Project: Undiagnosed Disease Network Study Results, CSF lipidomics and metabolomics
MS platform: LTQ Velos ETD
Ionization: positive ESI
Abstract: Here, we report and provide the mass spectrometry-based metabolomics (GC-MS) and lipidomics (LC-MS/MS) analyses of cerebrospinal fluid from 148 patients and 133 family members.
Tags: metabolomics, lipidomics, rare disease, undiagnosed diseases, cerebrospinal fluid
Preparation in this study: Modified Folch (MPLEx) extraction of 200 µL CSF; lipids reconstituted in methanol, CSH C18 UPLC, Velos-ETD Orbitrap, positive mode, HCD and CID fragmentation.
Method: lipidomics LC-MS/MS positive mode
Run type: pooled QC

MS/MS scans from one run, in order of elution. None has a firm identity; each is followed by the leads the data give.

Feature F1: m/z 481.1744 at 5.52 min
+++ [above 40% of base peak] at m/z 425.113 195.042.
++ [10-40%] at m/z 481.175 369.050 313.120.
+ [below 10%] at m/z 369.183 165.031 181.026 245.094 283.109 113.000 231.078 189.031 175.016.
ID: Neutral losses: C4H8 to 425.113. Candidate ion formulas, none certain: C20H35O9P2+, score 0.40; C25H31NaO6P+, score 0.16. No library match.

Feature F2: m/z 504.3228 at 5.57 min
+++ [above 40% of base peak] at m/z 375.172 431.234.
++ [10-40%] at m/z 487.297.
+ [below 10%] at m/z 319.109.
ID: Tentative composition C29H47NO4P+. (p = 0.59).
Structure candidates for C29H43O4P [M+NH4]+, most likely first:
- CC(C)(C)c1cc2c(c(C(C)(C)C)c1)OP(=O)(O)Oc1c(cc(C(C)(C)C)cc1C(C)(C)C)C2 (47%)
- none of these (53%)
Fragment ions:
- 319.109 C17H20O4P+
- 375.172 C21H28O4P+
- 431.234 C25H36O4P+ loss of C4H11N
- 487.297 C29H44O4P+ loss of NH3

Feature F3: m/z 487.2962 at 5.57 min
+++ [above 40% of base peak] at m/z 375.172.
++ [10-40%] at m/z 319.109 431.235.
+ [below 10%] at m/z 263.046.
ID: Tentatively CC(C)(C)c1cc2c(c(C(C)(C)C)c1)OP(=O)(O)Oc1c(cc(C(C)(C)C)cc1C(C)(C)C)C2 (C29H43O4P, [M+H]+). (p = 0.54).
Structure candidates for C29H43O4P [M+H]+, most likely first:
- CC(C)(C)c1cc2c(c(C(C)(C)C)c1)OP(=O)(O)Oc1c(cc(C(C)(C)C)cc1C(C)(C)C)C2 (54%)
- CC(C)(C)c1ccc2c(C(C)(C)C)c1Cc1c(C(C)(C)C)ccc(c1C(C)(C)C)OP(=O)(O)O2 (4%)
- COP1(=O)Oc2c(cc(C(C)(C)C)cc2C(C)(C)C)-c2cc(C(C)(C)C)cc(C(C)(C)C)c2O1 (4%)
- CC(C)(C)c1cc2c(c(C(C)(C)C)c1)Cc1c(cc(C(C)(C)C)cc1C(C)(C)C)OP(=O)(O)O2 (4%)
- none of these (34%)
Fragment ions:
- 319.109 C17H20O4P+
- 375.172 C21H28O4P+
- 431.235 C25H36O4P+ loss of C4H8

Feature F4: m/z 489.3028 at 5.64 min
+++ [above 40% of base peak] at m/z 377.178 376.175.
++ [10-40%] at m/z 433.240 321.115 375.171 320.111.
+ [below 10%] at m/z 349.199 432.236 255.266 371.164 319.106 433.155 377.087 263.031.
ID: Tentative composition C29H44O4P+. What was isolated is the M+2 isotope of that ion.

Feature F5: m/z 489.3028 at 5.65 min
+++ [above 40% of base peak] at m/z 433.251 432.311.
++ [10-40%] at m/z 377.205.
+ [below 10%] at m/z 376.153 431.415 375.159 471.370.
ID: Tentative composition C29H44O4P+. What was isolated is the M+2 isotope of that ion. (p = 0.70)

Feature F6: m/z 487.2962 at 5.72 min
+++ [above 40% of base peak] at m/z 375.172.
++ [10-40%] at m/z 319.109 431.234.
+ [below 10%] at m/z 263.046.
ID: Tentatively CC(C)(C)c1cc2c(c(C(C)(C)C)c1)OP(=O)(O)Oc1c(cc(C(C)(C)C)cc1C(C)(C)C)C2 (C29H43O4P, [M+H]+). (p = 0.54).
Structure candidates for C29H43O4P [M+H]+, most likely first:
- CC(C)(C)c1cc2c(c(C(C)(C)C)c1)OP(=O)(O)Oc1c(cc(C(C)(C)C)cc1C(C)(C)C)C2 (54%)
- CC(C)(C)c1ccc2c(C(C)(C)C)c1Cc1c(C(C)(C)C)ccc(c1C(C)(C)C)OP(=O)(O)O2 (4%)
- COP1(=O)Oc2c(cc(C(C)(C)C)cc2C(C)(C)C)-c2cc(C(C)(C)C)cc(C(C)(C)C)c2O1 (4%)
- CC(C)(C)c1cc2c(c(C(C)(C)C)c1)Cc1c(cc(C(C)(C)C)cc1C(C)(C)C)OP(=O)(O)O2 (4%)
- none of these (34%)
Fragment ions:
- 319.109 C17H20O4P+
- 375.172 C21H28O4P+
- 431.234 C25H36O4P+ loss of C4H8

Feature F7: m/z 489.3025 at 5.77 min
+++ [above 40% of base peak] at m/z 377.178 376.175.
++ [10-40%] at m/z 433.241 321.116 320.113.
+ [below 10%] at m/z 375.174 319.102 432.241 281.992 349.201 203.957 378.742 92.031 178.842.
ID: Tentative composition C29H44O4P+. What was isolated is the M+2 isotope of that ion.

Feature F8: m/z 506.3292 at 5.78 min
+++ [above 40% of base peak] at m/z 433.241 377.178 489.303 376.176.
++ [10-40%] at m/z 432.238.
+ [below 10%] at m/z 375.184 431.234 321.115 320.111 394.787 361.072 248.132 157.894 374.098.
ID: Tentative composition C29H47NO4P+. What was isolated is the M+2 isotope of that ion.

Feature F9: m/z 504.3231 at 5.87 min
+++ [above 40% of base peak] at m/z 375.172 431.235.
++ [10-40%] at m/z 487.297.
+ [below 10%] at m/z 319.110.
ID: Tentative composition C29H47NO4P+. (p = 0.59).
Structure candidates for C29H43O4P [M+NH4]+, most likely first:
- CC(C)(C)c1cc2c(c(C(C)(C)C)c1)OP(=O)(O)Oc1c(cc(C(C)(C)C)cc1C(C)(C)C)C2 (47%)
- none of these (53%)
Fragment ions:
- 319.110 C17H20O4P+
- 375.172 C21H28O4P+
- 431.235 C25H36O4P+ loss of C4H11N
- 487.297 C29H44O4P+ loss of NH3

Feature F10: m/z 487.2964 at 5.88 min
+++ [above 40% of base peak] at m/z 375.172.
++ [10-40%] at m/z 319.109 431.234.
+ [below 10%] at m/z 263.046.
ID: Tentatively CC(C)(C)c1cc2c(c(C(C)(C)C)c1)OP(=O)(O)Oc1c(cc(C(C)(C)C)cc1C(C)(C)C)C2 (C29H43O4P, [M+H]+). (p = 0.54).
Structure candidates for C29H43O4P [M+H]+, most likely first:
- CC(C)(C)c1cc2c(c(C(C)(C)C)c1)OP(=O)(O)Oc1c(cc(C(C)(C)C)cc1C(C)(C)C)C2 (54%)
- CC(C)(C)c1ccc2c(C(C)(C)C)c1Cc1c(C(C)(C)C)ccc(c1C(C)(C)C)OP(=O)(O)O2 (4%)
- COP1(=O)Oc2c(cc(C(C)(C)C)cc2C(C)(C)C)-c2cc(C(C)(C)C)cc(C(C)(C)C)c2O1 (4%)
- CC(C)(C)c1cc2c(c(C(C)(C)C)c1)Cc1c(cc(C(C)(C)C)cc1C(C)(C)C)OP(=O)(O)O2 (4%)
- none of these (34%)
Fragment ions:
- 319.109 C17H20O4P+
- 375.172 C21H28O4P+
- 431.234 C25H36O4P+ loss of C4H8

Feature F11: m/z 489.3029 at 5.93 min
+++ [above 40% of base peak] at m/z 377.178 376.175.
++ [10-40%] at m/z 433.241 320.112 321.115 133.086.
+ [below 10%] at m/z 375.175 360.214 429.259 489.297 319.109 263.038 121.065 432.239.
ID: Tentative composition C29H44O4P+. What was isolated is the M+2 isotope of that ion.

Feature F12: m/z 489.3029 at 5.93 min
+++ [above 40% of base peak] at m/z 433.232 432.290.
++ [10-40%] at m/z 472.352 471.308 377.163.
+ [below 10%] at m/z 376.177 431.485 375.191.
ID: Tentative composition C29H44O4P+. What was isolated is the M+2 isotope of that ion.

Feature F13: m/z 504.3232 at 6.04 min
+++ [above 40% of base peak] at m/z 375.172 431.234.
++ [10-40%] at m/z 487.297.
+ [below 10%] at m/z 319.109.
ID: Tentative composition C29H47NO4P+. (p = 0.59).
Structure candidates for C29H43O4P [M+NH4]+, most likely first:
- CC(C)(C)c1cc2c(c(C(C)(C)C)c1)OP(=O)(O)Oc1c(cc(C(C)(C)C)cc1C(C)(C)C)C2 (47%)
- none of these (53%)
Fragment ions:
- 319.109 C17H20O4P+
- 375.172 C21H28O4P+
- 431.234 C25H36O4P+ loss of C4H11N
- 487.297 C29H44O4P+ loss of NH3

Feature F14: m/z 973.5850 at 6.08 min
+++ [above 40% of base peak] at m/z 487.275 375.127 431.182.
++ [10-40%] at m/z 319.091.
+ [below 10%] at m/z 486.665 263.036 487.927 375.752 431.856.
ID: Tentative composition C58H87O8P2+. A better scan would help confirm this. (p = 0.82).
Structure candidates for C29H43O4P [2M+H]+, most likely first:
- CC(C)(C)c1cc2c(c(C(C)(C)C)c1)OP(=O)(O)Oc1c(cc(C(C)(C)C)cc1C(C)(C)C)C2 (30%)
- none of these (70%)
Fragment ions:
- 375.127 C20H25O3P2+

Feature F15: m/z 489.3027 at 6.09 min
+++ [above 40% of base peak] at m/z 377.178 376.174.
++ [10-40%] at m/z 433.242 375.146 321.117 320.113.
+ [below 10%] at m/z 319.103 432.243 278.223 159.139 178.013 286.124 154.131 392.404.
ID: Tentative composition C29H44O4P+. What was isolated is the M+2 isotope of that ion.
